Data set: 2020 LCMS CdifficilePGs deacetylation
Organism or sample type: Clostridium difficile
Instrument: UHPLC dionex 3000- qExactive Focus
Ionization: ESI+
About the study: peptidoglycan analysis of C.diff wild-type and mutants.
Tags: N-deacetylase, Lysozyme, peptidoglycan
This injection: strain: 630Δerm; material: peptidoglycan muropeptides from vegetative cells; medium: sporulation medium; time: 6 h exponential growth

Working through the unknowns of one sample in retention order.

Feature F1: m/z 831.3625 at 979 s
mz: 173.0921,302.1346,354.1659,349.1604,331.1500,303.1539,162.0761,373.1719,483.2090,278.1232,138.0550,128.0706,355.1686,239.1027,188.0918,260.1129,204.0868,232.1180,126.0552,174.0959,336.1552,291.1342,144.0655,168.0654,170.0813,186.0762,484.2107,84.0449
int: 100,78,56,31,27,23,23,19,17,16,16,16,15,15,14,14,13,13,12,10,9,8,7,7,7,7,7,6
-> Fragments with one fitting formula: 173.0921 C7H13N2O3+, 170.0813 C8H12NO3+, 144.0655 C6H10NO3+, 138.0550 C7H8NO2+, 128.0706 C6H10NO2+, 126.0552 C6H8NO2+, 84.0449 C4H6NO+.

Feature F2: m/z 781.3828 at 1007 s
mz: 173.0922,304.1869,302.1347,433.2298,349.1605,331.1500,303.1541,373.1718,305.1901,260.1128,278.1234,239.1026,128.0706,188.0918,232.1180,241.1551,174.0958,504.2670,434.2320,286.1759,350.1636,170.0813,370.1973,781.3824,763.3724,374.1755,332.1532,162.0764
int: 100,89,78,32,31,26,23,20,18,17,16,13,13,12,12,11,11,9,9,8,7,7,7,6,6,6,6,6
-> Fragments with one fitting formula: 173.0922 C7H13N2O3+, 170.0813 C8H12NO3+, 162.0764 C6H12NO4+, 128.0706 C6H10NO2+.

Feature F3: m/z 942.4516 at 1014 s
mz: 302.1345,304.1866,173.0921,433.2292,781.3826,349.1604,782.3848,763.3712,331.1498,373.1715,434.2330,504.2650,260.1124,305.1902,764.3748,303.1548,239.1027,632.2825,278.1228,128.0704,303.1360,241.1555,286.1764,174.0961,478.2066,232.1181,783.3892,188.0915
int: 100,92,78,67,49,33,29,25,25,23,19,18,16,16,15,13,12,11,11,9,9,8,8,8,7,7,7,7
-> Fragments with one fitting formula: 173.0921 C7H13N2O3+.

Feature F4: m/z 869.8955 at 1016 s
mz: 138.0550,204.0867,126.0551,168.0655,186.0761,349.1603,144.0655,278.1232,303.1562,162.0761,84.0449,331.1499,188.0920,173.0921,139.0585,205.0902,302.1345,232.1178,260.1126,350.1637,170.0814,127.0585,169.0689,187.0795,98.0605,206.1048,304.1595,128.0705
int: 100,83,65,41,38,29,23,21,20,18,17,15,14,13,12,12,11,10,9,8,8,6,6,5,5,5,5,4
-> Fragments with one fitting formula: 173.0921 C7H13N2O3+, 170.0814 C8H12NO3+, 144.0655 C6H10NO3+, 138.0550 C7H8NO2+, 126.0551 C6H8NO2+, 98.0605 C5H8NO+, 84.0449 C4H6NO+. Possible markers: 84.0449 (glutamate or glutamine fragment).

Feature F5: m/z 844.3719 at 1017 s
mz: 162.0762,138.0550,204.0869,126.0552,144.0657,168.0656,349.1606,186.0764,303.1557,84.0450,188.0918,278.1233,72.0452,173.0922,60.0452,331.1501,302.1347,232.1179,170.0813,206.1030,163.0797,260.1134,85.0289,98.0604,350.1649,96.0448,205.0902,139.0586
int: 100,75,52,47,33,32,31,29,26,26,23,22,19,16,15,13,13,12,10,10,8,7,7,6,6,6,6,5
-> Fragments with one fitting formula: 173.0922 C7H13N2O3+, 170.0813 C8H12NO3+, 168.0656 C8H10NO3+, 144.0657 C6H10NO3+, 138.0550 C7H8NO2+, 126.0552 C6H8NO2+, 98.0604 C5H8NO+, 96.0448 C5H6NO+, 85.0289 C4H5O2+, 84.0450 C4H6NO+, 72.0452 C3H6NO+, 60.0452 C2H6NO+. Possible markers: 84.0450 (glutamate or glutamine fragment).

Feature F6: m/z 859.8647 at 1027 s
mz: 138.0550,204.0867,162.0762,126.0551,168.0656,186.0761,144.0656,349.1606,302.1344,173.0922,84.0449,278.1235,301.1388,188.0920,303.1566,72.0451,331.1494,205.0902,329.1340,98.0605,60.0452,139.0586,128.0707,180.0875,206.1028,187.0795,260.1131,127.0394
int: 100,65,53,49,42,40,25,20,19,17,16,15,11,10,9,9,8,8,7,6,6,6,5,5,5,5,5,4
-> Fragments with one fitting formula: 173.0922 C7H13N2O3+, 168.0656 C8H10NO3+, 144.0656 C6H10NO3+, 138.0550 C7H8NO2+, 128.0707 C6H10NO2+, 126.0551 C6H8NO2+, 98.0605 C5H8NO+, 84.0449 C4H6NO+, 72.0451 C3H6NO+. Possible markers: 84.0449 (glutamate or glutamine fragment).

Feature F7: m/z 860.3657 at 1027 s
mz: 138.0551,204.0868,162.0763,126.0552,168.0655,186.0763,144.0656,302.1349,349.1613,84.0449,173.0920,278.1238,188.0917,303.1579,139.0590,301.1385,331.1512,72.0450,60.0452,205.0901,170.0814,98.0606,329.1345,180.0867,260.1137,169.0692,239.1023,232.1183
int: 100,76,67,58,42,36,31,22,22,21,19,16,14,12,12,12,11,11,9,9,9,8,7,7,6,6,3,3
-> Fragments with one fitting formula: 173.0920 C7H13N2O3+, 170.0814 C8H12NO3+, 144.0656 C6H10NO3+, 138.0551 C7H8NO2+, 126.0552 C6H8NO2+, 98.0606 C5H8NO+, 84.0449 C4H6NO+, 72.0450 C3H6NO+, 60.0452 C2H6NO+. Possible markers: 84.0449 (glutamate or glutamine fragment).

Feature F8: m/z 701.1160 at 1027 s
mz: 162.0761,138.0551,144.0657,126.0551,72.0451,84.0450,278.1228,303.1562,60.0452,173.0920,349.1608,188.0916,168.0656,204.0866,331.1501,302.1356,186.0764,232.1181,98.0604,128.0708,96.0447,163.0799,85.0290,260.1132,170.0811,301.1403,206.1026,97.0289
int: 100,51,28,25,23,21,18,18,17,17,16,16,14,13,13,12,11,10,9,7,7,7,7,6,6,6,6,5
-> Fragments with one fitting formula: 173.0920 C7H13N2O3+, 168.0656 C8H10NO3+, 144.0657 C6H10NO3+, 138.0551 C7H8NO2+, 128.0708 C6H10NO2+, 126.0551 C6H8NO2+, 98.0604 C5H8NO+, 97.0289 C5H5O2+, 96.0447 C5H6NO+, 85.0290 C4H5O2+, 84.0450 C4H6NO+, 72.0451 C3H6NO+, 60.0452 C2H6NO+. Possible markers: 84.0450 (glutamate or glutamine fragment).

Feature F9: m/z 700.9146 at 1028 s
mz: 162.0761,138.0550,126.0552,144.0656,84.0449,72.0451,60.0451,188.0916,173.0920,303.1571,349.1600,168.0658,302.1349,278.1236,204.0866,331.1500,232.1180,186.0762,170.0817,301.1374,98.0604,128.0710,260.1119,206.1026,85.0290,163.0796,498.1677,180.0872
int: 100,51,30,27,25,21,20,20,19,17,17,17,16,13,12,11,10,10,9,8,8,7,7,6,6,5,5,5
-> Fragments with one fitting formula: 173.0920 C7H13N2O3+, 170.0817 C8H12NO3+, 168.0658 C8H10NO3+, 144.0656 C6H10NO3+, 138.0550 C7H8NO2+, 128.0710 C6H10NO2+, 126.0552 C6H8NO2+, 98.0604 C5H8NO+, 85.0290 C4H5O2+, 84.0449 C4H6NO+, 72.0451 C3H6NO+, 60.0451 C2H6NO+. Possible markers: 84.0449 (glutamate or glutamine fragment).

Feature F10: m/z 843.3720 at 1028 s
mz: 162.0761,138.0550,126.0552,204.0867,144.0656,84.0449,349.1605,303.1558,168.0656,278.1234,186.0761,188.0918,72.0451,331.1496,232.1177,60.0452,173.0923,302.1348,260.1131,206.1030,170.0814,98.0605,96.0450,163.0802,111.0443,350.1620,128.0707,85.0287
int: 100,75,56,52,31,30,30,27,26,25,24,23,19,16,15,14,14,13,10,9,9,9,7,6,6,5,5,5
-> Fragments with one fitting formula: 173.0923 C7H13N2O3+, 170.0814 C8H12NO3+, 168.0656 C8H10NO3+, 144.0656 C6H10NO3+, 138.0550 C7H8NO2+, 128.0707 C6H10NO2+, 126.0552 C6H8NO2+, 111.0443 C6H7O2+, 98.0605 C5H8NO+, 96.0450 C5H6NO+, 85.0287 C4H5O2+, 84.0449 C4H6NO+, 72.0451 C3H6NO+, 60.0452 C2H6NO+. Possible markers: 84.0449 (glutamate or glutamine fragment).

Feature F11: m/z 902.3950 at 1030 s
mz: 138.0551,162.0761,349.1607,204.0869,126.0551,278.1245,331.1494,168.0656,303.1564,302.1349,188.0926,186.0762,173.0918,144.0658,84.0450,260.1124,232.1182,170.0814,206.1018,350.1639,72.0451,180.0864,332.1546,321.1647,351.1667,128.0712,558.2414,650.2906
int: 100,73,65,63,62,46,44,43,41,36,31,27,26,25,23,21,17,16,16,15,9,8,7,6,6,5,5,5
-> Fragments with one fitting formula: 173.0918 C7H13N2O3+, 170.0814 C8H12NO3+, 168.0656 C8H10NO3+, 144.0658 C6H10NO3+, 138.0551 C7H8NO2+, 128.0712 C6H10NO2+, 126.0551 C6H8NO2+, 84.0450 C4H6NO+, 72.0451 C3H6NO+. Possible markers: 84.0450 (glutamate or glutamine fragment).

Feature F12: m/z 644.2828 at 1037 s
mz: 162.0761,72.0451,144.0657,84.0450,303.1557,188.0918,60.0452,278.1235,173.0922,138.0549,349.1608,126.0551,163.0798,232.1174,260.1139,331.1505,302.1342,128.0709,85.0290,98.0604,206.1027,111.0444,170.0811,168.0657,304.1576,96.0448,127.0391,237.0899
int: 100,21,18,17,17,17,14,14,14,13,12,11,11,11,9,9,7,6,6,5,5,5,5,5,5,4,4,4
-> Fragments with one fitting formula: 173.0922 C7H13N2O3+, 144.0657 C6H10NO3+, 138.0549 C7H8NO2+, 128.0709 C6H10NO2+, 126.0551 C6H8NO2+, 98.0604 C5H8NO+, 85.0290 C4H5O2+, 84.0450 C4H6NO+, 72.0451 C3H6NO+. Possible markers: 84.0450 (glutamate or glutamine fragment).

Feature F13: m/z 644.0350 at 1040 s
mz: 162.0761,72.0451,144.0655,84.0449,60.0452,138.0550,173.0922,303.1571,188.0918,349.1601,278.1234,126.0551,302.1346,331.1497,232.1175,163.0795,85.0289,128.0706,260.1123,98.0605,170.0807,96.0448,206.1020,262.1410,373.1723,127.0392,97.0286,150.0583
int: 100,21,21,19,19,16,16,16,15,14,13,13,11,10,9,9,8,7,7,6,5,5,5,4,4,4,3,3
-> Fragments with one fitting formula: 173.0922 C7H13N2O3+, 144.0655 C6H10NO3+, 138.0550 C7H8NO2+, 128.0706 C6H10NO2+, 126.0551 C6H8NO2+, 98.0605 C5H8NO+, 96.0448 C5H6NO+, 85.0289 C4H5O2+, 84.0449 C4H6NO+, 72.0451 C3H6NO+, 60.0452 C2H6NO+. Possible markers: 84.0449 (glutamate or glutamine fragment).

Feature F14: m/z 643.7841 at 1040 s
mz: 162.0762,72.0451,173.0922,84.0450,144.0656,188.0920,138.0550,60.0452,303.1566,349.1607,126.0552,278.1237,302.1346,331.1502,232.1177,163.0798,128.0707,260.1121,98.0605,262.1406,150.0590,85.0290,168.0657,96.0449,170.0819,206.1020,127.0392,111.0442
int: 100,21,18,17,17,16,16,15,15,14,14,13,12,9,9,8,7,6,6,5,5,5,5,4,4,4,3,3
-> Fragments with one fitting formula: 173.0922 C7H13N2O3+, 144.0656 C6H10NO3+, 138.0550 C7H8NO2+, 128.0707 C6H10NO2+, 126.0552 C6H8NO2+, 98.0605 C5H8NO+, 84.0450 C4H6NO+, 72.0451 C3H6NO+. Possible markers: 84.0450 (glutamate or glutamine fragment).

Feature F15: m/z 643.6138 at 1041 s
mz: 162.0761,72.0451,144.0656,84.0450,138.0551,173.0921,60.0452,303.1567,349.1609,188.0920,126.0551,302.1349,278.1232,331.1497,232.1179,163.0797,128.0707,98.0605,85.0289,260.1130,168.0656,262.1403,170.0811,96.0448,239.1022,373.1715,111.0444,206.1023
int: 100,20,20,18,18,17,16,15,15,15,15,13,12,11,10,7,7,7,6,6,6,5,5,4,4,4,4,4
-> Fragments with one fitting formula: 173.0921 C7H13N2O3+, 168.0656 C8H10NO3+, 144.0656 C6H10NO3+, 138.0551 C7H8NO2+, 128.0707 C6H10NO2+, 126.0551 C6H8NO2+, 98.0605 C5H8NO+, 85.0289 C4H5O2+, 84.0450 C4H6NO+, 72.0451 C3H6NO+, 60.0452 C2H6NO+. Possible markers: 84.0450 (glutamate or glutamine fragment).
